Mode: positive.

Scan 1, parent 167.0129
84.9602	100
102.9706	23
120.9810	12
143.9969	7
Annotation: Reads as inorganic or metal-containing ion. (p = 0.80). Observed at 3.2 min.

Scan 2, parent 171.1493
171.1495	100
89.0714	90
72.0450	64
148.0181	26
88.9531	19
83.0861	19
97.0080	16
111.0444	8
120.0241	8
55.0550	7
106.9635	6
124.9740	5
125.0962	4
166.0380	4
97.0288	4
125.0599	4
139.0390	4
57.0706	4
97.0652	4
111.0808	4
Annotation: Likely formula C9H18N2O ([M+H]+, ion C9H19N2O+). (p = 0.90). Observed at 3.0 min.
Peak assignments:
- 55.0550: C4H7+
- 57.0706: C4H9+
- 72.0450: C3H6NO+ (C6H13N lost)
- 83.0861: C6H11+ (C3H8N2O lost)
- 89.0714: C3H9N2O+ (C6H10 lost)
- 97.0652: C6H9O+ (C3H10N2 lost)
- 111.0808: C7H11O+ (C2H8N2 lost)
- 125.0962: C8H13O+ (CH6N2 lost)
- 171.1495: C9H19N2O+ precursor
Possible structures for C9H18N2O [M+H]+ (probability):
- 3-Cyclohexyl-1,1-dimethylurea, CN(C)C(=O)NC1CCCCC1: 34%
- other: 66%

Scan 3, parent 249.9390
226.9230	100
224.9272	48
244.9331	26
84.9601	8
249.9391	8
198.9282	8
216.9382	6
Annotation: Reads as inorganic or metal-containing ion. (p = 0.80). Observed at 2.9 min.

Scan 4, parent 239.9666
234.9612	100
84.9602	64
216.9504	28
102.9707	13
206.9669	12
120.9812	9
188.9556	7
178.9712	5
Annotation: Reads as inorganic or metal-containing ion. (p = 0.80). Observed at 2.7 min.

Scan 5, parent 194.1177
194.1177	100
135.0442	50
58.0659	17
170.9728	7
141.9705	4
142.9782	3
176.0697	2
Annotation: Likely formula C11H15NO2 ([M+H]+, ion C11H16NO2+). This scan alone may not settle the call. (p = 0.75). Observed at 2.7 min.
Peak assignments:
- 58.0659: C3H8N+
- 135.0442: C8H7O2+ (C3H9N lost)
- 194.1177: C11H16NO2+ precursor

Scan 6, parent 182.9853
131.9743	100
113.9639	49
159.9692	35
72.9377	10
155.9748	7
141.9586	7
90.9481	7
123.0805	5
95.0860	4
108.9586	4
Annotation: Reads as inorganic or metal-containing ion. This scan alone may not settle the call. (p = 0.78). Observed at 2.7 min.

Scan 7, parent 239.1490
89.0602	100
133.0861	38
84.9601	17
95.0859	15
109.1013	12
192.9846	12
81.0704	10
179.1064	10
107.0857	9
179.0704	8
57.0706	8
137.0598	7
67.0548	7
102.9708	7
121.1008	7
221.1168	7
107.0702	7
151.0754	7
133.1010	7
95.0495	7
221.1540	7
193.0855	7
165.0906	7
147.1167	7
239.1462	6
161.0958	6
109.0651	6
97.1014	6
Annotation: Likely formula C10H22O6 ([M+H]+, ion C10H23O6+). (p = 0.79). Observed at 2.6 min.
Peak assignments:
- 57.0706: C4H9+
- 67.0548: C5H7+
- 81.0704: C6H9+
- 89.0602: C4H9O2+
- 95.0495: C6H7O+
- 95.0859: C7H11+
- 97.1014: C7H13+
- 107.0702: C4H11O3+
- 107.0857: C8H11+
- 109.0651: C7H9O+
- 109.1013: C8H13+
- 121.1008: C9H13+
- 133.0861: C6H13O3+
- 137.0598: C8H9O2+
- 151.0754: C9H11O2+ (CH12O4 lost)
Possible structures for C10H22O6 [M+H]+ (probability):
- pentaethylene glycol, OCCOCCOCCOCCOCCO: 23%
- other: 77%

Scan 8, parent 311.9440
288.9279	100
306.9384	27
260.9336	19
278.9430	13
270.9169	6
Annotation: Reads as inorganic or metal-containing ion. (p = 0.80). Observed at 2.9 min.

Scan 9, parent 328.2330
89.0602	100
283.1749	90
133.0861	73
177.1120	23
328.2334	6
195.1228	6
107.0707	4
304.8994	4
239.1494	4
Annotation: Tentatively CCOCCOCCOCCOCCOCCOCCO (C14H30O7, [M+NH4]+). Likely class: Organooxygen compounds. (p = 0.63). Observed at 3.0 min.
Peak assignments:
- 89.0602: C4H9O2+
- 107.0707: C4H11O3+
- 133.0861: C6H13O3+
- 177.1120: C8H17O4+
- 195.1228: C8H19O5+
- 239.1494: C10H23O6+ (C4H11NO lost)
- 328.2334: C14H34NO7+ precursor
Possible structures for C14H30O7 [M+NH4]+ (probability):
- CCOCCOCCOCCOCCOCCOCCO: 63%
- other: 37%

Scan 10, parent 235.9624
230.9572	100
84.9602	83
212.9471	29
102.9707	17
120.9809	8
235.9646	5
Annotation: Reads as inorganic or metal-containing ion. (p = 0.80). Observed at 3.0 min.

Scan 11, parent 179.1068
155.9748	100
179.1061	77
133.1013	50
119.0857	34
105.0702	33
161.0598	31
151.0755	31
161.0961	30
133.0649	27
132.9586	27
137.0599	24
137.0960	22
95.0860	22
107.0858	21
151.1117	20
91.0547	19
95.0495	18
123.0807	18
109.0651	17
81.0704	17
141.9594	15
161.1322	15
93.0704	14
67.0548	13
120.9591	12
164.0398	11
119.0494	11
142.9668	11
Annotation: Composition C11H15O2+; not identified further. (p = 1.00). Observed at 3.2 min.
Peak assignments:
- 67.0548: C5H7+
- 81.0704: C6H9+ (C5H6O2 lost)
- 91.0547: C7H7+ (C4H8O2 lost)
- 93.0704: C7H9+ (C4H6O2 lost)
- 95.0495: C6H7O+ (C5H8O lost)
- 95.0860: C7H11+ (C4H4O2 lost)
- 105.0702: C8H9+ (C3H6O2 lost)
- 107.0858: C8H11+ (C3H4O2 lost)
- 109.0651: C7H9O+ (C4H6O lost)
- 119.0494: C8H7O+ (C3H8O lost)
- 119.0857: C9H11+ (C2H4O2 lost)
- 123.0807: C8H11O+ (C3H4O lost)
- 133.0649: C9H9O+ (C2H6O lost)
- 133.1013: C10H13+ (CH2O2 lost)
- 137.0599: C8H9O2+ (C3H6 lost)
- 137.0960: C9H13O+ (C2H2O lost)
- 151.0755: C9H11O2+ (C2H4 lost)
- 151.1117: C10H15O+ (CO lost)
- 161.0961: C11H13O+ (H2O lost)
- 179.1061: C11H15O2+ precursor

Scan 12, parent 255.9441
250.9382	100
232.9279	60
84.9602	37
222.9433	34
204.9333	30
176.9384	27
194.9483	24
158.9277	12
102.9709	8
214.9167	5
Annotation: Reads as inorganic or metal-containing ion. (p = 0.80). Observed at 2.9 min.

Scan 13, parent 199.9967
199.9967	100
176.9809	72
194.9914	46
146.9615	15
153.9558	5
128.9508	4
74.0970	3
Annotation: Reads as inorganic or metal-containing ion. (p = 0.80). Observed at 2.9 min.

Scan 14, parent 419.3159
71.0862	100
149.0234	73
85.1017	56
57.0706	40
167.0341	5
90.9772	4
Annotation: Likely formula C26H42O4 ([M+H]+, ion C26H43O4+). Likely class: Benzene and substituted derivatives. (p = 0.97). Observed at 2.9 min.
Peak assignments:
- 57.0706: C4H9+
- 71.0862: C5H11+
- 85.1017: C6H13+
- 149.0234: C8H5O3+
- 167.0341: C8H7O4+
Possible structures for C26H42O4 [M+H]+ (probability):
- Diisononyl phthalate, CC(C)CCCCCCOC(=O)c1ccccc1C(=O)OCCCCCCC(C)C: 30%
- Bis(3,5,5-trimethylhexyl) phthalate, CC(CCOC(=O)c1ccccc1C(=O)OCCC(C)CC(C)(C)C)CC(C)(C)C: 5%
- bis(2,4-dimethylheptyl) benzene-1,2-dicarboxylate, CCCC(C)CC(C)COC(=O)c1ccccc1C(=O)OCC(C)CC(C)CCC: 3%
- other: 62%

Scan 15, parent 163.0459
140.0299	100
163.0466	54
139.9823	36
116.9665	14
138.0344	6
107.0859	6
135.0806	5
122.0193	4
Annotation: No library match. Formula: undetermined. Observed at 2.9 min.

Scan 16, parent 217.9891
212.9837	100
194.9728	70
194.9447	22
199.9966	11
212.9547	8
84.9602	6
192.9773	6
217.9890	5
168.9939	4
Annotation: Reads as inorganic or metal-containing ion. (p = 0.80). Observed at 2.6 min.

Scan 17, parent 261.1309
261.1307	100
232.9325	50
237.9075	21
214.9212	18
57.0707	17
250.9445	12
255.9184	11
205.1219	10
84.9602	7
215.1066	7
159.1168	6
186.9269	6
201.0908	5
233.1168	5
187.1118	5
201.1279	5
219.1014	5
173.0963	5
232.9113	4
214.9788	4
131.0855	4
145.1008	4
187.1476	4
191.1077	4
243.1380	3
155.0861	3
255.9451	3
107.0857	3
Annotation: Ion formula probably C10H22NaO6+. Another ion of the same compound would help confirm this. Observed at 2.6 min.

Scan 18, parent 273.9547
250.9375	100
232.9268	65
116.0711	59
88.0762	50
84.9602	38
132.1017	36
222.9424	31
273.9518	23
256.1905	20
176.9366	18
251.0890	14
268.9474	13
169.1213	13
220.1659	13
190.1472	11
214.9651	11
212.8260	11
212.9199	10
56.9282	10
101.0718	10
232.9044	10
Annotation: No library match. Formula: undetermined. Observed at 3.2 min.

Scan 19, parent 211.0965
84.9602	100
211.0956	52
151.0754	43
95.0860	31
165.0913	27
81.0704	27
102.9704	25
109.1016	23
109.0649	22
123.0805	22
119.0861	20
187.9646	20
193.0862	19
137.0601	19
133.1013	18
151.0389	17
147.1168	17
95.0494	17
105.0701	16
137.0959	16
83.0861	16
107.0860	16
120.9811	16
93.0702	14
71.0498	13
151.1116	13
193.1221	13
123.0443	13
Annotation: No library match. Formula: undetermined. Precursor loses H2O to 193.0862, CH2O2 to 165.0913, C2H4O2 to 151.0754, C2H2O3 to 137.0959. Small ions: 137.0601 C8H9O2+, 133.1013 C10H13+, 123.0805 C8H11O+, 123.0443 C7H7O2+, 119.0861 C9H11+, 109.1016 C8H13+, 109.0649 C7H9O+, 107.0860 C8H11+, 105.0701 C8H9+, 95.0860 C7H11+, 95.0494 C6H7O+, 93.0702 C7H9+, 83.0861 C6H11+, 81.0704 C6H9+, 71.0498 C4H7O+. Observed at 2.7 min.

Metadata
Sample metadata: run type: blank; method: laboratory 7
Project: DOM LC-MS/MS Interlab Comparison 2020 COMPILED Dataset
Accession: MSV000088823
